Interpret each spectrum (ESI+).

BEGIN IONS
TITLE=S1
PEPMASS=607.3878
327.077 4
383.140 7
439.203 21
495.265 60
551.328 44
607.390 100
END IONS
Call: Likely formula C38H55O4P ([M+H]+, ion C38H56O4P+). RT = 460 s.
Chance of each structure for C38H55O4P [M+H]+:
CC(C)(C)c1ccc(OP(=O)(Oc2ccc(C(C)(C)C)cc2C(C)(C)C)Oc2ccc(C(C)(C)C)cc2C(C)(C)C)cc1 (in silico), p=0.16
(2-tert-butylphenyl) bis(2,4-ditert-butylphenyl) phosphate, CC(C)(C)c1ccc(OP(=O)(Oc2ccccc2C(C)(C)C)Oc2ccc(C(C)(C)C)cc2C(C)(C)C)c(C(C)(C)C)c1, p=0.04
other, p=0.80
Peaks:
607.390 = precursor
551.328 = C34H48O4P+ (loss of C4H8)
495.265 = C30H40O4P+
439.203 = C26H32O4P+
383.140 = C22H24O4P+
327.077 = C18H16O4P+

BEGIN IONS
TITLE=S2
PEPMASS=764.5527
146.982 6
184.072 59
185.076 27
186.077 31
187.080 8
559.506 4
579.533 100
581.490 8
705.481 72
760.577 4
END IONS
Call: Tentative composition C42H80NNaO7P+. RT = 410 s.
Peaks:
705.481 = C39H71NaO7P+ (loss of C3H9N)
186.077 = C8H12NO4+
146.982 = C2H5NaO4P+

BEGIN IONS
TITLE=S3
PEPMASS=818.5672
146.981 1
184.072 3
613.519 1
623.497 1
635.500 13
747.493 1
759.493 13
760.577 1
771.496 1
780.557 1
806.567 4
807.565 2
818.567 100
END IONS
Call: Likely formula C45H82NO8P ([M+Na]+, ion C45H82NNaO8P+). A better scan would help confirm this. RT = 395 s.
Peaks:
818.567 = precursor
759.493 = C42H73NaO8P+ (loss of C3H9N)
146.981 = C2H5NaO4P+

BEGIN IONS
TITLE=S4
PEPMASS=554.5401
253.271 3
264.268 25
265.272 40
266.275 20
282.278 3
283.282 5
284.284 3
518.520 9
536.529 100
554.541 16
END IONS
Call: Tentative composition C35H70NO3+. The selected precursor is its M+2 isotope peak. RT = 429 s

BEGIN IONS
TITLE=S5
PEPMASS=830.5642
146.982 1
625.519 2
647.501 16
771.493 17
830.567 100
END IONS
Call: Likely formula C46H82NO8P ([M+Na]+, ion C46H82NNaO8P+). A better scan would help confirm this. RT = 390 s.
Peaks:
830.567 = precursor
771.493 = C43H73NaO8P+ (loss of C3H9N)
146.982 = C2H5NaO4P+

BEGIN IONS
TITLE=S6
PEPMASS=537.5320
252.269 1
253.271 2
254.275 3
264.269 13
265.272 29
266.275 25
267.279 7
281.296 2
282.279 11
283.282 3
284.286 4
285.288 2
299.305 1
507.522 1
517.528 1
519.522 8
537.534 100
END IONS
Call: Tentative composition C34H69N2O2+. RT = 433 s

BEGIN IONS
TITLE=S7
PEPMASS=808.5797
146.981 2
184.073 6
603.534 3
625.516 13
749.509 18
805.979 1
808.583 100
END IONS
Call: Tentative composition C44H84NNaO8P+. RT = 435 s.
Peaks:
808.583 = precursor
749.509 = C41H75NaO8P+ (loss of C3H9N)
146.981 = C2H5NaO4P+

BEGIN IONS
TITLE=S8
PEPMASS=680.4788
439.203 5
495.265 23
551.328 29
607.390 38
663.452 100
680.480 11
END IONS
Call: Likely Tris(2,4-di-tert-butylphenyl)phosphate, CC(C)(C)c1ccc(OP(=O)(Oc2ccc(C(C)(C)C)cc2C(C)(C)C)Oc2ccc(C(C)(C)C)cc2C(C)(C)C)c(C(C)(C)C)c1 (C42H63O4P, [M+NH4]+). RT = 459 s.
Chance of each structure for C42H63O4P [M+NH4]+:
Tris(2,4-di-tert-butylphenyl)phosphate, CC(C)(C)c1ccc(OP(=O)(Oc2ccc(C(C)(C)C)cc2C(C)(C)C)Oc2ccc(C(C)(C)C)cc2C(C)(C)C)c(C(C)(C)C)c1, p=0.73
tris(3,5-ditert-butylphenyl) phosphate, CC(C)(C)c1cc(OP(=O)(Oc2cc(C(C)(C)C)cc(C(C)(C)C)c2)Oc2cc(C(C)(C)C)cc(C(C)(C)C)c2)cc(C(C)(C)C)c1, p=0.04
other, p=0.23
Peaks:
680.480 = precursor
663.452 = C42H64O4P+ (loss of NH3)
607.390 = C38H56O4P+ (loss of C4H11N)
551.328 = C34H48O4P+
495.265 = C30H40O4P+
439.203 = C26H32O4P+

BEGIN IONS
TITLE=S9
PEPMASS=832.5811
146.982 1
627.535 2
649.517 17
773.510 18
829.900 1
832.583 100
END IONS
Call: Likely formula C46H84NO8P ([M+Na]+, ion C46H84NNaO8P+). RT = 421 s.
Peaks:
832.583 = precursor
773.510 = C43H75NaO8P+ (loss of C3H9N)
146.982 = C2H5NaO4P+

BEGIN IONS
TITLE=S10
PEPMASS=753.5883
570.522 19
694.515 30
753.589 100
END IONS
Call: Probably SM 36:1;O2, C41H83N2O6P, as [M+Na]+. RT = 401 s.
Peaks:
753.589 = precursor
694.515 = C38H74NNaO6P+ (loss of C3H9N)

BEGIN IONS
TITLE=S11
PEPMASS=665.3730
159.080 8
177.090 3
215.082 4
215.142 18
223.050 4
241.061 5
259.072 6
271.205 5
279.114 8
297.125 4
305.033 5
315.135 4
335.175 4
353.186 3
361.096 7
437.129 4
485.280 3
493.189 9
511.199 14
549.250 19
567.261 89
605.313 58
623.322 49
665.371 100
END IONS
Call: Candidate ion formulas, none certain: C36H59O7P2+, score 0.38. RT = 439 s

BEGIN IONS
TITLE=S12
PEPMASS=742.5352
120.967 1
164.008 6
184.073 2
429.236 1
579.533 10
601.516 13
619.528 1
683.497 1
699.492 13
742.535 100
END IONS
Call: Tentative composition C39H78NNaO8P+. RT = 440 s.
Peaks:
742.535 = precursor
699.492 = C37H73NaO8P+ (loss of C2H5N)
619.528 = C37H72NaO5+
601.516 = C37H70NaO4+
429.236 = C20H39NaO6P+
164.008 = C2H8NNaO4P+

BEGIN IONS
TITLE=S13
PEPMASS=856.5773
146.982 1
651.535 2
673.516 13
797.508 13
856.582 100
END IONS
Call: Likely formula C48H84NO8P ([M+Na]+, ion C48H84NNaO8P+). Likely class: Glycerophospholipids. RT = 405 s.
Peaks:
856.582 = precursor
797.508 = C45H75NaO8P+ (loss of C3H9N)
146.982 = C2H5NaO4P+

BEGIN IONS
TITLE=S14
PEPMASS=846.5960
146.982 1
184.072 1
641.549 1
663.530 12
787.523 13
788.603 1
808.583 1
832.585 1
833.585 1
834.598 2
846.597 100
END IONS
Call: Tentative composition C47H86NNaO8P+. RT = 436 s.
Peaks:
846.597 = precursor
832.585 = C46H84NNaO8P+ (loss of CH2)
787.523 = C44H77NaO8P+ (loss of C3H9N)
146.982 = C2H5NaO4P+

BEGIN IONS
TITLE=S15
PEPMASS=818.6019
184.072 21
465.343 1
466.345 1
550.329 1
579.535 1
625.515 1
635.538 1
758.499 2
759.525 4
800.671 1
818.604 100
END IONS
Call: Probably PC O-40:7, C48H84NO7P, as [M+H]+. RT = 435 s.
Peaks:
818.604 = precursor
184.072 = C5H15NO4P+

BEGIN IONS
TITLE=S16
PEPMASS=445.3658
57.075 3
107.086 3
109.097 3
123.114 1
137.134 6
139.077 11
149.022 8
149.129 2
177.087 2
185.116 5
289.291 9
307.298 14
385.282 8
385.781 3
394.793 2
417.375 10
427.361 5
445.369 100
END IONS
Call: Composition C29H49O3+; not identified further. A better scan would help confirm this. RT = 409 s

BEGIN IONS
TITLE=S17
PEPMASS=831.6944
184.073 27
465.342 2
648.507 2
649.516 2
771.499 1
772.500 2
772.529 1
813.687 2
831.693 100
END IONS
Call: A weak lead: SM 42:1;O3, C47H95N2O7P, [M+H]+. RT = 461 s.
Peaks:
831.693 = precursor
813.687 = C47H94N2O6P+ (loss of H2O)
649.516 = C36H74O7P+
465.342 = C23H50N2O5P+
184.073 = C5H15NO4P+

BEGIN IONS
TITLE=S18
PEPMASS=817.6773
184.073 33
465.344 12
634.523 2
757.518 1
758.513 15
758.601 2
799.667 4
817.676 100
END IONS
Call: Probably SM 41:1;O3, C46H93N2O7P, as [M+H]+. RT = 443 s.
Peaks:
817.676 = precursor
799.667 = C46H92N2O6P+ (loss of H2O)
758.601 = C43H85NO7P+ (loss of C3H9N)
465.344 = C23H50N2O5P+
184.073 = C5H15NO4P+

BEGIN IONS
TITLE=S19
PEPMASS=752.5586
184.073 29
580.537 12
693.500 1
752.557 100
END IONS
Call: Tentative composition C43H79NO7P+. RT = 379 s.
Peaks:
752.557 = precursor
184.073 = C5H15NO4P+

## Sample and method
Organism or sample type: Ovis aries
Treatment: gestational BPA
Dose: low
Material: plasma
Dataset: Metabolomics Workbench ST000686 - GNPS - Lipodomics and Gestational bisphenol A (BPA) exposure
